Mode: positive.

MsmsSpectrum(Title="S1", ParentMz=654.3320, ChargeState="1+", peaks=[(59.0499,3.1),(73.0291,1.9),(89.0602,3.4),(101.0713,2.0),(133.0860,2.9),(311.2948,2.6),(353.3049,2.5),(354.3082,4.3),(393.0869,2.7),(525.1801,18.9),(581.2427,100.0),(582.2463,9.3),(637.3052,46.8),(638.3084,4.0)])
Best ion formula, uncertain: C33H54NO8P2+. This spectrum alone may not be enough to confirm it. Confidence 0.68. Retention 56.3 min.
Candidates for C33H50O8P2 [M+NH4]+, with the chance of each: CC(C)(C)c1ccc(OP2(=O)OCC3(CO2)COP(=O)(Oc2ccc(C(C)(C)C)cc2C(C)(C)C)OC3)c(C(C)(C)C)c1: 34%; not listed: 66%

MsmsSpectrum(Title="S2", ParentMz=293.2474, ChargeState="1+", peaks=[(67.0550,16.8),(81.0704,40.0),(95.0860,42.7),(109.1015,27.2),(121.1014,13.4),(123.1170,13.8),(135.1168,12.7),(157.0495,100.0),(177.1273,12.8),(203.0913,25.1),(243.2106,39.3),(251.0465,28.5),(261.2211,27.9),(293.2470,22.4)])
The ion is C19H33O2+. Confidence 1.00. Retention 56.0 min.

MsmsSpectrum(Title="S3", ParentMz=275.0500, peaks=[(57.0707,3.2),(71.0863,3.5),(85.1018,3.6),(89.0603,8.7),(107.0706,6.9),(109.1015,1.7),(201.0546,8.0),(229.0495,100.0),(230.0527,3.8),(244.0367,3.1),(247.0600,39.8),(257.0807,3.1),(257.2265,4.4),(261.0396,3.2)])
Likely metal adduct ion. Confidence 0.54. Retention 55.4 min.

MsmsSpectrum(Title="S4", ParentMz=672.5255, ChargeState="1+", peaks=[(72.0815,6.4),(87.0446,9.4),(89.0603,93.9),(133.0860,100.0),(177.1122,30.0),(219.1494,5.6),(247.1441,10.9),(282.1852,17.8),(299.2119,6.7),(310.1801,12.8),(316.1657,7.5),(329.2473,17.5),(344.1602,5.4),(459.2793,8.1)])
C34H74NO11+; most likely C34H70O11 as [M+NH4]+. No structure assigned. Class: Organooxygen compounds. Confidence 0.89. Retention 56.0 min.
Candidates for C34H70O11 [M+NH4]+, with the chance of each: CCCCCCCCCCCCCCOCCOCCOCCOCCOCCOCCOCCOCCOCCOCCO: 28%; CCCCCCCCCCCCC(C)OCCOCCOCCOCCOCCOCCOCCOCCOCCOCCO (in silico): 5%; not listed: 67%

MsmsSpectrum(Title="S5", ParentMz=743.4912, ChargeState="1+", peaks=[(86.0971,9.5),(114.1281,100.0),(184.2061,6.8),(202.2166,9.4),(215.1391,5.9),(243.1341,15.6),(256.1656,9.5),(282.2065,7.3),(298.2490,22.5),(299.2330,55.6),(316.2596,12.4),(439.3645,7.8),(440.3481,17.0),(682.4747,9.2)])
Best ion formula, uncertain: C36H67N6O10+. Confidence 0.53. Retention 55.9 min.

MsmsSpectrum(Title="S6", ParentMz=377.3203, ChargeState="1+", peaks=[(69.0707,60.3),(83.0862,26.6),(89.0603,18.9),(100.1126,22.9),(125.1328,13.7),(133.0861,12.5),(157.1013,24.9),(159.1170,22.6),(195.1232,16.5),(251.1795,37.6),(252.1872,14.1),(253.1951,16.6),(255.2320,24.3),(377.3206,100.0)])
C28H41+; most likely C28H44O2 as [M+H-2H2O]+. No structure assigned. Class: Steroids and steroid derivatives. Confidence 0.80. Retention 55.4 min.
Candidates for C28H44O2 [M+H-2H2O]+, with the chance of each: 5,6-Epoxyergosterol, CC(C)C(C)C=CC(C)C1CCC2C3=CC4OC45CC(O)CCC5(C)C3CCC21C: 14%; CC(C)C(C)C=CC(C)C1CCC2C3=CCC4(O)CC(O)CCC4(C)C3=CCC21C (in silico): 4%; CC(C)C(C)C=CC(C)C1CCC2C3=CC(O)C4=CC(O)CCC4(C)C3CCC21C (in silico): 4%; not listed: 78%

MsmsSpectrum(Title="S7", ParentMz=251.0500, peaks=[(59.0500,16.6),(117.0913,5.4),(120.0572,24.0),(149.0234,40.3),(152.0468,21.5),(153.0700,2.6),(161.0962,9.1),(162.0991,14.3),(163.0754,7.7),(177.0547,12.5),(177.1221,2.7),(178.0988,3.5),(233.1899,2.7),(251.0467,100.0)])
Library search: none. Candidate ion formulas, none certain: C9H16O4PS+, score 0.15. Low-mass fragments fit 149.0234 C8H5O3+. Often a marker: 149.0234 (phthalate); isomers are possible. Retention 55.5 min.

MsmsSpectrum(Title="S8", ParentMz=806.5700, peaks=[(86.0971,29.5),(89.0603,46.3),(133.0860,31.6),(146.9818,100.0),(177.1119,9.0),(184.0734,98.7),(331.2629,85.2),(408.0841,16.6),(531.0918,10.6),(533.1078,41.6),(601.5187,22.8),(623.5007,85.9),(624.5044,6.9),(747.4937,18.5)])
Best ion formula, uncertain: C46H81NO8P+. Retention 56.2 min.

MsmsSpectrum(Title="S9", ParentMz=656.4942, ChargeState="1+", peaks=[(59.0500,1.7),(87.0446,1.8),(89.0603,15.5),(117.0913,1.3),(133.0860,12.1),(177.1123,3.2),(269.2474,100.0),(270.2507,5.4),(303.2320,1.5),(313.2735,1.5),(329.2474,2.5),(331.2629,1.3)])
C33H70NO11+; most likely C33H66O11 as [M+NH4]+. No structure assigned. Retention 56.0 min.

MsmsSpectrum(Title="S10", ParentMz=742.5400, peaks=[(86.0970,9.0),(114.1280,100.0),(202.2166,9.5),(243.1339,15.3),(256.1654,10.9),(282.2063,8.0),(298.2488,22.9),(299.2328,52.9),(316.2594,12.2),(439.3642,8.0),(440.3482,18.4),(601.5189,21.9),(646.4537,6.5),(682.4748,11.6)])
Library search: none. No formula scored well. Low-mass fragments fit 114.1280 C7H16N+, 86.0970 C5H12N+. Retention 56.2 min.

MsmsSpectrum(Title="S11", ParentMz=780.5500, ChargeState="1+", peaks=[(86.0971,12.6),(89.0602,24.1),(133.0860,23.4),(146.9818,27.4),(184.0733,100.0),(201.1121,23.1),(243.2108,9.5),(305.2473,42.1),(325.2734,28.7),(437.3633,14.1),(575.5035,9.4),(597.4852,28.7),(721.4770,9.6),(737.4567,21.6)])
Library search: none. No formula scored well. Low-mass fragments fit 133.0860 C6H13O3+, 89.0602 C4H9O2+, 86.0971 C5H12N+. Often a marker: 133.0860 (polyethylene glycol unit), 89.0602 (polyethylene glycol unit); isomers are possible. Retention 55.5 min.

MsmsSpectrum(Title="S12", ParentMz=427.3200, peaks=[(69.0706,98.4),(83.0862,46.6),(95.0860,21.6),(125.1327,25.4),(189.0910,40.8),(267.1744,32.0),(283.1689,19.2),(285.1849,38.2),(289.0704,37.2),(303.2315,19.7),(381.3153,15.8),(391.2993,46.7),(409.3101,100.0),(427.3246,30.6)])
C28H43O3+; most likely C28H42O3 as [M+H]+. No structure assigned. Class: Steroids and steroid derivatives. Confidence 0.78. Retention 56.0 min.
Candidates for C28H42O3 [M+H]+, with the chance of each: 5,8-Epidioxyergosta-6,9(11),22-trien-3-ol, CC(C)C(C)C=CC(C)C1CCC2C34C=CC5(CC(O)CCC5(C)C3=CCC12C)OO4: 7%; CC(C)C(C)C=CC(C)C1CCC2C3C(=O)C4OC45CC(O)CCC5(C)C3=CCC12C: 6%; not listed: 87%

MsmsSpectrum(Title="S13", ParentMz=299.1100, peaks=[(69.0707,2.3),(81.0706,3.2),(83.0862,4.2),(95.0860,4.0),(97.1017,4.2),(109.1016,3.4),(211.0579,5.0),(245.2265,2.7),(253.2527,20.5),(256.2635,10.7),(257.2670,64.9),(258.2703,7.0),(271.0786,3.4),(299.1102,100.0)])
Best ion formula, uncertain: C12H20NaO7+. This spectrum alone may not be enough to confirm it. Retention 55.8 min.

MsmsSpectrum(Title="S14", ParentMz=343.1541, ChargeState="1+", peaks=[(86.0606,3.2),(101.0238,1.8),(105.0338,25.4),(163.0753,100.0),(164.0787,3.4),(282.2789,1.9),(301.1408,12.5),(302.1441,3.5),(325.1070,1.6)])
[M+H]+ of C20H22O5; best candidate, uncertain: Di(propylene glycol) dibenzoate, CC(COCC(C)OC(=O)c1ccccc1)OC(=O)c1ccccc1. Class: Benzene and substituted derivatives. Confidence 0.54. Retention 55.7 min.
Candidates for C20H22O5 [M+H]+, with the chance of each: Di(propylene glycol) dibenzoate, CC(COCC(C)OC(=O)c1ccccc1)OC(=O)c1ccccc1: 54%; 2-(2-benzoyloxypropoxy)propyl benzoate, CC(COC(=O)c1ccccc1)OCC(C)OC(=O)c1ccccc1: 9%; 3-(3-benzoyloxypropoxy)propyl benzoate, O=C(OCCCOCCCOC(=O)c1ccccc1)c1ccccc1: 8%; 2-(1-benzoyloxypropan-2-yloxy)propyl benzoate, CC(COC(=O)c1ccccc1)OC(C)COC(=O)c1ccccc1: 8%; not listed: 21%

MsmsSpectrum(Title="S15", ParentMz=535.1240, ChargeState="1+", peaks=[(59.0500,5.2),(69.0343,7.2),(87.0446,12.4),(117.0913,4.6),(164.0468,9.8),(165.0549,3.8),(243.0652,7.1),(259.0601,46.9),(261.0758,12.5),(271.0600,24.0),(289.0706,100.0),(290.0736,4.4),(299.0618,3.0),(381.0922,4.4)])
Best ion formula, uncertain: C28H23O11+. Confidence 0.65. Retention 56.2 min.

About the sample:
Species: Aspergillus nidulans
Instrument: Q Exactive
Study design: Aspergillus nidulans wild type is compared with a strain in which the histone deacetylase RpdA is knocked down, to see how HDAC loss changes the secondary metabolome. Three biological replicates of each strain were extracted with organic solvent.
Preparation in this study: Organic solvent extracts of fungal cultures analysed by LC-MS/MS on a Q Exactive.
Extract: organic solvent extract
Genotype: rpdA knockdown
Strain: FGSC A4
Study: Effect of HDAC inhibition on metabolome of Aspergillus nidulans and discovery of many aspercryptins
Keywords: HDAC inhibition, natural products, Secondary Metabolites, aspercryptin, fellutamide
